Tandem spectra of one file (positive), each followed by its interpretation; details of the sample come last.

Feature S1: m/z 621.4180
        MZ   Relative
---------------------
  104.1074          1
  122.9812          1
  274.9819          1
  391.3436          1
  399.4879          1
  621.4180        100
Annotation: Ion formula C30H62NaO11+; adduct and structure open. Another ion of the same compound would help confirm this. Observed at 8.2 min.

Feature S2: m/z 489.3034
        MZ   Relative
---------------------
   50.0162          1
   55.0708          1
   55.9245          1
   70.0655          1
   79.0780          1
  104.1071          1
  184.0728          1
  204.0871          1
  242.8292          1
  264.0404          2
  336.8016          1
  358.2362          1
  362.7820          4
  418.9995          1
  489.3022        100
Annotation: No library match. No confident formula. By mass alone: 104.1071 C5H14NO+, 70.0655 C4H8N+. Possible markers: 104.1071 (choline), 70.0655 (proline immonium). Observed at 9.8 min.

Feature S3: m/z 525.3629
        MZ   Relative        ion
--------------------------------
   59.0498         15   C3H7O+
  101.0600        100  C5H9O2+
  202.0729          3
  378.3039          4
  485.0413          4
Annotation: Best ion formula, uncertain: C26H53O10+. Observed at 10.6 min.
Candidates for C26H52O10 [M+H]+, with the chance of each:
  0.28 CC(=O)OCCCOCCCOCCCOCCCOCCCOCCCOCCCOCCCO
  0.04 CCCCCCCOCCOCCOCCOCCOCCOCCOCCOCCC(=O)OCC
  0.68 other

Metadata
Source: Bathymodiolus childressi
Instrument: Q Exactive
Preparation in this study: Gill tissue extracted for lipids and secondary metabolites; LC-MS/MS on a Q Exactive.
Material: gill tissue
Study: Bathymodiolus comp
MassIVE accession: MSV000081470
